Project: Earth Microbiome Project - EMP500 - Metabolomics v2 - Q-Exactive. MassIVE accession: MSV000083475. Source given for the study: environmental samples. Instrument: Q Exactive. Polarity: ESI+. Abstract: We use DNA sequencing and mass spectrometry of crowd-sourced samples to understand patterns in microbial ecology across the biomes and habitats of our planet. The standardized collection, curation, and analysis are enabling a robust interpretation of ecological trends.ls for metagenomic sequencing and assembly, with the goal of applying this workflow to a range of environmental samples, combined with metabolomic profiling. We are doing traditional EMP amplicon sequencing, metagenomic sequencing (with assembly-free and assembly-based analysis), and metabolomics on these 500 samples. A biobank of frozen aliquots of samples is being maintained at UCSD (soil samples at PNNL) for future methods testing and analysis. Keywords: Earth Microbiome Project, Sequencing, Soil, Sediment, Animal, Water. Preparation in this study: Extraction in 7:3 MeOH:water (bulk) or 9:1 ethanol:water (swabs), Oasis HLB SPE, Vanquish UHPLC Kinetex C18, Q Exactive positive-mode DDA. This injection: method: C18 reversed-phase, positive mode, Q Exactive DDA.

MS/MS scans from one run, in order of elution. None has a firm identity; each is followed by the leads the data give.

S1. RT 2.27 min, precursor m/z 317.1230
strong (>30%): 102.091 103.095 194.057 [C10H10O4+•] 197.081 [C10H13O4+] 209.081 [C11H13O4+]
medium (5-30%): 124.120 167.070 [C9H11O3+] 182.057 [C9H10O4+•] 185.081 [C9H13O4+] 263.091 [C14H15O5+ (loss of 3 H2O)]
Call: C14H21O8+; most likely C14H20O8 as [M+H]+. No structure assigned. (p = 0.95)

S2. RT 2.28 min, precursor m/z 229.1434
strong (>30%): 60.056 187.152
medium (5-30%): 74.024 87.055 99.044 [C5H7O2+] 99.080 [C6H11O+] 116.045 142.123 155.126 212.139
Call: Best ion formula, uncertain: C12H21O4+. This ion alone may not settle the call. (p = 0.79)

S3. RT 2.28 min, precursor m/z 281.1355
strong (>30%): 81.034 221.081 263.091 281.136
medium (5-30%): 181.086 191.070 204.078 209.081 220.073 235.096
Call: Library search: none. Formula: undetermined. Low-mass fragments fit 81.034 C5H5O+.

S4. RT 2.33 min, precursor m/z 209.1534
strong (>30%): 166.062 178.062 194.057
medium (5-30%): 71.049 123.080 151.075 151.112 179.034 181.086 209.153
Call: C13H21O2+; most likely C13H20O2 as [M+H]+. No structure assigned. Some main peaks are unassigned, so the spectrum may be mixed.

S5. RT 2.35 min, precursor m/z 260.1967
strong (>30%): 86.071 [C3H8N3+] 143.107 [C8H15O2+]
medium (5-30%): 60.056 100.039 [C4H6NO2+] 107.086 [C8H11+] 125.096 [C8H13O+] 146.045 228.171 [C11H22N3O2+ (loss of CH4O)] 260.197 [precursor]
Call: Best ion formula, uncertain: C12H26N3O3+. (p = 0.51)

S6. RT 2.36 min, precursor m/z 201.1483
strong (>30%): 71.049 [C4H7O+] 73.065 [C4H9O+] 95.086 [C7H11+] 97.065 [C6H9O+] 99.080 [C6H11O+] 100.050 101.054 183.137 [C11H19O2+ (loss of H2O)]
medium (5-30%): 93.070 [C7H9+] 101.047
Call: The ion is C11H21O3+. (p = 0.99)

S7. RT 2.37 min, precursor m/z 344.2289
strong (>30%): 60.056 89.060 [C4H9O2+ from *CCOCCO] 133.086 [C6H13O3+ from *CCOCCOCCO]
medium (5-30%): 158.092 167.106 [C10H15O2+] 177.112 [C8H17O4+ from *CCOCCOCCOCCO] 308.196 326.207 327.201 [C14H31O8+ (loss of NH3)]
weak (<5%): 312.191
Call: Likely heptaethylene glycol, OCCOCCOCCOCCOCCOCCOCCO (C14H30O8, [M+NH4]+). Likely class: Organooxygen compounds. (p = 0.88).
Candidates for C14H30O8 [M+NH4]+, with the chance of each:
- 0.88 heptaethylene glycol, OCCOCCOCCOCCOCCOCCOCCO
- 0.12 something else

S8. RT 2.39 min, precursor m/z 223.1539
strong (>30%): 73.065 [C4H9O+ from *CCOCC] 87.044 [C4H7O2+] 89.060 [C4H9O2+] 117.091 [C6H13O2+ from *CCOCCOCC] 123.080 [C8H11O+] 137.096 [C9H13O+ (loss of CH10O4)] 163.112 165.091 205.122
medium (5-30%): 99.044 [C5H7O2+]
Call: Likely 3,6,9,12-Tetraoxatetradecan-1-ol, CCOCCOCCOCCOCCO (C10H22O5, [M+H]+). Likely class: Organooxygen compounds. (p = 0.70).
Candidates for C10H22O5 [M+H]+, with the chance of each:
- 0.70 3,6,9,12-Tetraoxatetradecan-1-ol, CCOCCOCCOCCOCCO
- 0.30 something else

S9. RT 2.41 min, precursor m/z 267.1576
strong (>30%): 267.156 [precursor]
medium (5-30%): 99.044 [C5H7O2+] 123.080 [C8H11O+] 167.107 [C10H15O2+] 189.128 [C13H17O+ (loss of H7NaO3)] 191.106 207.138 [C13H19O2+ (loss of H5NaO2)] 209.117 231.137 249.148
Call: Best ion formula, uncertain: C13H24NaO4+. A better scan would help confirm this. (p = 0.52)

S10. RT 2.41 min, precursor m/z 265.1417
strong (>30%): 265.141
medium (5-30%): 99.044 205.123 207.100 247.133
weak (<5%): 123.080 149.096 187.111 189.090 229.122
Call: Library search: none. Formula: undetermined. Low-mass fragments fit 149.096 C10H13O+, 123.080 C8H11O+, 99.044 C5H7O2+.

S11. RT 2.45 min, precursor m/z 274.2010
strong (>30%): 60.056 88.051
medium (5-30%): 85.028 [C4H5O2+] 96.056 113.024 [C5H5O3+] 197.117 [C11H17O3+ (loss of C3H11NO)] 256.165
Call: The ion is C14H28NO4+. A better scan would help confirm this. (p = 0.97)

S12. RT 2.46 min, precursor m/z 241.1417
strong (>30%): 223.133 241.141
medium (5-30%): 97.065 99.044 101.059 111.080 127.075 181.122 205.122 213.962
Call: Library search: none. Formula: undetermined. Low-mass fragments fit 127.075 C7H11O2+, 111.080 C7H11O+, 101.059 C5H9O2+, 99.044 C5H7O2+, 97.065 C6H9O+.

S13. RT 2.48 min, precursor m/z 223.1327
strong (>30%): 99.044 [C5H7O2+] 111.080 [C7H11O+] 138.091 163.112 [C11H15O+ (loss of C2H4O2)] 205.122 [C13H17O2+ (loss of H2O)] 223.132 [precursor]
medium (5-30%): 123.080 [C8H11O+] 165.091 [C10H13O2+ (loss of C3H6O)] 177.127 [C12H17O+ (loss of CH2O2)] 205.084
Call: The ion is C13H19O3+. (p = 0.98).
Candidates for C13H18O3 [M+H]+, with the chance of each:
- 0.14 CC(=O)C=CC12OC1(C)C(=O)CCC2(C)C
- 0.86 something else

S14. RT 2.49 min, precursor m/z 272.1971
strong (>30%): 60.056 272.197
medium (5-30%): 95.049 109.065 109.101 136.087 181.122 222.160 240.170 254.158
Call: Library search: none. Candidate ion formulas, none certain: C13H26N3O3+, score 0.81. Top candidate: [M+H]+ of C13H25N3O3. Assuming C13H26N3O3+: assigned ions: 240.170 C12H22N3O2+, 222.160 C12H20N3O+, 181.122 C11H17O2+, 136.087 C7H10N3+, 109.101 C8H13+, 109.065 C7H9O+, 95.049 C6H7O+. Neutral losses: CH4O to 240.170.

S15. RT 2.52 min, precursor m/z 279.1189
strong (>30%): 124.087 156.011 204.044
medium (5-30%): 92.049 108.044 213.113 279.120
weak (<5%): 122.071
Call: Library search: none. Formula: undetermined. Low-mass fragments fit 124.087 C6H10N3+.

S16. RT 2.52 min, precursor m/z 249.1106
strong (>30%): 60.056 189.127 191.106 [C12H15O2+ (loss of H3NaO2)] 249.110 [precursor]
medium (5-30%): 99.044 [C5H7O2+] 123.080 [C8H11O+] 163.111 [C11H15O+ (loss of CH3NaO3)] 171.117 173.096 [C12H13O+ (loss of H5NaO3)] 231.138
Call: Best ion formula, uncertain: C12H18NaO4+. The call may need more than this one scan. (p = 0.55)

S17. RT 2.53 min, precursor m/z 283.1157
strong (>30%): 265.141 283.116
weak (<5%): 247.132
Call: The ion is C12H20NaO6+. A better scan would help confirm this.

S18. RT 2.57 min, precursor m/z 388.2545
strong (>30%): 89.060 [C4H9O2+ from *CCOCCO] 133.086 [C6H13O3+ from *CCOCCOCCO]
medium (5-30%): 60.056 177.112 [C8H17O4+ from *CCOCCOCCOCCO] 370.234 371.228 [C16H35O9+ (loss of NH3)]
Call: Likely Octaethylene glycol, OCCOCCOCCOCCOCCOCCOCCOCCO (C16H34O9, [M+NH4]+). Likely class: Organooxygen compounds. (p = 0.89).
Candidates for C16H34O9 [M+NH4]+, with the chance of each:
- 0.89 Octaethylene glycol, OCCOCCOCCOCCOCCOCCOCCOCCO
- 0.11 something else

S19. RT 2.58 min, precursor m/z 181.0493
strong (>30%): 181.049 [precursor]
medium (5-30%): 65.039 [C5H5+] 85.029 [C4H5O2+ (loss of C5H4O2)] 93.070 [C7H9+ (loss of C2O4)] 95.049 [C6H7O+ (loss of C3H2O3)] 97.065 [C6H9O+ (loss of C3O3)] 121.101 135.080 163.112 171.065
Call: Tentatively Syringic acid, COc1cc(C(=O)O)cc(OC)c1O (C9H10O5, [M+H-H2O]+). (p = 0.56).
Candidates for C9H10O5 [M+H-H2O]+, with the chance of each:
- 0.56 Syringic acid, COc1cc(C(=O)O)cc(OC)c1O
- 0.05 3-Hydroxy-4,5-dimethoxybenzoic acid, COc1cc(C(=O)O)cc(O)c1OC
- 0.39 something else

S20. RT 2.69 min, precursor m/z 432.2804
strong (>30%): 89.060 [C4H9O2+ from *CCOCCO] 133.086 [C6H13O3+ from *CCOCCOCCO]
medium (5-30%): 87.044 [C4H7O2+] 177.112 [C8H17O4+ from *CCOCCOCCOCCO] 415.253 [C18H39O10+ (loss of NH3)]
Call: Likely Nonaethylene glycol, OCCOCCOCCOCCOCCOCCOCCOCCOCCO (C18H38O10, [M+NH4]+). Likely class: Organooxygen compounds. (p = 0.88).
Candidates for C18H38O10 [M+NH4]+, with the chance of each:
- 0.88 Nonaethylene glycol, OCCOCCOCCOCCOCCOCCOCCOCCOCCO
- 0.12 something else

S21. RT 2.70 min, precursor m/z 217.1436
strong (>30%): 55.055 [C4H7+] 60.056 97.101 [C7H13+] 199.164 217.143 [precursor]
medium (5-30%): 57.034 [C3H5O+] 79.054 [C6H7+] 83.086 [C6H11+] 107.086 [C8H11+] 125.096 [C8H13O+ (loss of C3H8O3)]
Call: Tentatively the lipid MG 8:0;O (C11H22O5, [M+H-H2O]+). (p = 0.81)

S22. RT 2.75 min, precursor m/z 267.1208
strong (>30%): 209.115 [C10H18NaO3+ (loss of C2H2O2)] 249.147 267.121 [precursor]
medium (5-30%): 95.049 [C6H7O+] 99.044 [C5H7O2+] 109.065 [C7H9O+] 125.060 [C7H9O2+] 139.075 [C8H11O2+] 191.106 [C12H15O2+ (loss of H5NaO3)] 249.112
Call: C12H20NaO5+; most likely C12H20O5 as [M+Na]+. No structure assigned. (p = 0.73)

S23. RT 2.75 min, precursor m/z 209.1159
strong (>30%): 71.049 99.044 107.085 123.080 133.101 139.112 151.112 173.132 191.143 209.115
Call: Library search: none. Formula: undetermined. Low-mass fragments fit 151.112 C10H15O+, 139.112 C9H15O+, 133.101 C10H13+, 123.080 C8H11O+, 107.085 C8H11+, 99.044 C5H7O2+, 71.049 C4H7O+.

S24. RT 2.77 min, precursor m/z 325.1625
strong (>30%): 325.162 [precursor]
medium (5-30%): 181.049 251.125 [C12H20NaO4+ (loss of C3H6O2)] 307.152 [C15H24NaO5+ (loss of H2O)]
weak (<5%): 60.056 69.034 [C4H5O+] 99.044 [C5H7O2+] 109.065 [C7H9O+] 127.039 [C6H7O3+] 267.119
Call: C15H26NaO6+; most likely C15H26O6 as [M+Na]+. No structure assigned. (p = 0.88)

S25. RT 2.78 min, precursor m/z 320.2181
strong (>30%): 60.056 154.123 [C9H16NO+] 246.170 [C12H24NO4+ (loss of C2H6N2O)] 288.192 [C13H26N3O4+ (loss of CH4O)]
medium (5-30%): 109.101 [C8H13+] 228.159 [C12H22NO3+ (loss of C2H8N2O2)] 229.144 [C12H21O4+ (loss of C2H9N3O)]
weak (<5%): 172.133 [C9H18NO2+]
Call: Best ion formula, uncertain: C14H30N3O5+. (p = 0.75)

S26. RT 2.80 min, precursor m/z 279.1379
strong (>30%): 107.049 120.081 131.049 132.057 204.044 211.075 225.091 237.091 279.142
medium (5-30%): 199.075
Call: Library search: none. Formula: undetermined. Neutral losses: C3H6 to 237.091, C5H8 to 211.075. Low-mass fragments fit 120.081 C8H10N+, 107.049 C7H7O+.

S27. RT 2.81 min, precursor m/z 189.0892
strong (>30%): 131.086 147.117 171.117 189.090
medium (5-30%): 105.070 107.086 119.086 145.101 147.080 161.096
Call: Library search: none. Formula: undetermined. Low-mass fragments fit 145.101 C11H13+, 131.086 C10H11+, 119.086 C9H11+, 107.086 C8H11+, 105.070 C8H9+.

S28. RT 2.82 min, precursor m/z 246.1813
strong (>30%): 60.056 154.123 [C9H16NO+ (loss of C2H8N2O2)] 172.133 [C9H18NO2+ (loss of C2H6N2O)] 214.155 [C10H20N3O2+ (loss of CH4O)]
medium (5-30%): 109.101 [C8H13+] 137.096 [C9H13O+] 173.117 [C9H17O3+ (loss of C2H7N3)]
Call: C11H24N3O3+; most likely C11H23N3O3 as [M+H]+. No structure assigned. (p = 0.86)

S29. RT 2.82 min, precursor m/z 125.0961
strong (>30%): 55.055 [C4H7+ (loss of C4H6O)] 69.034 [C4H5O+ (loss of C4H8)] 79.054 [C6H7+ (loss of C2H6O)] 81.070 [C6H9+ (loss of C2H4O)] 107.086 [C8H11+ (loss of H2O)] 125.096 [precursor]
medium (5-30%): 69.070 [C5H9+ (loss of C3H4O)] 83.049 [C5H7O+ (loss of C3H6)] 97.065 [C6H9O+ (loss of C2H4)] 97.101 [C7H13+ (loss of CO)]
Call: C8H13O+; most likely C8H12O as [M+H]+. No structure assigned. (p = 0.76).
Candidates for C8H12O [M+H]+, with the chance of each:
- 0.05 3,6-dimethylcyclohex-3-en-1-one, CC1=CCC(C)C(=O)C1
- 0.04 4,5-dimethylcyclohex-3-en-1-one, CC1=CCC(=O)CC1C
- 0.03 3,5-Dimethyl-2-cyclohexen-1-one, CC1=CC(=O)CC(C)C1
- 0.88 something else

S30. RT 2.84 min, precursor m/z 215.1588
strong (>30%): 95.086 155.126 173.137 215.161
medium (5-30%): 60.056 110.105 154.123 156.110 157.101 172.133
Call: Best ion formula, uncertain: C10H20N3O2+. The selected precursor is its M+1 isotope peak.

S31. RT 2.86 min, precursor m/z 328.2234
strong (>30%): 60.056 328.223 [precursor]
medium (5-30%): 86.071 [C3H8N3+] 99.044 [C5H7O2+] 133.101 [C10H13+] 151.112 [C10H15O+] 169.122 [C10H17O2+] 233.154 [C15H21O2+ (loss of CH9N3O2)] 251.164 [C15H23O3+ (loss of CH7N3O)] 310.212 [C16H28N3O3+ (loss of H2O)]
Call: Best ion formula, uncertain: C16H30N3O4+. (p = 0.84)

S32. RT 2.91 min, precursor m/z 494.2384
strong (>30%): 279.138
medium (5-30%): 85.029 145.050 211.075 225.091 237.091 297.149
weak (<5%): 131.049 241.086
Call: C25H36NO9+; most likely C25H32O9 as [M+NH4]+. No structure assigned. Some main peaks are unassigned, so the spectrum may be mixed.

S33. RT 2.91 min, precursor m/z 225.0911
strong (>30%): 225.091 [precursor]
medium (5-30%): 91.054 [C7H7+] 99.044 [C5H7O2+] 107.049 [C7H7O+] 109.028 [C6H5O2+] 116.062 [C9H8+•] 125.096 149.096 167.107 207.138
Call: C15H13O2+; most likely C15H12O2 as [M+H]+. No structure assigned. (p = 0.87)

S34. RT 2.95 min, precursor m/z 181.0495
strong (>30%): 181.049 [precursor]
medium (5-30%): 65.039 [C5H5+] 85.028 [C4H5O2+ (loss of C5H4O2)] 110.036 [C6H6O2+•] 121.101 135.080 171.065
weak (<5%): 95.049 [C6H7O+ (loss of C3H2O3)] 97.065 [C6H9O+ (loss of C3O3)] 125.060 [C7H9O2+ (loss of C2O2)]
Call: The ion is C9H9O4+. Possibly formed in the source. (p = 1.00)
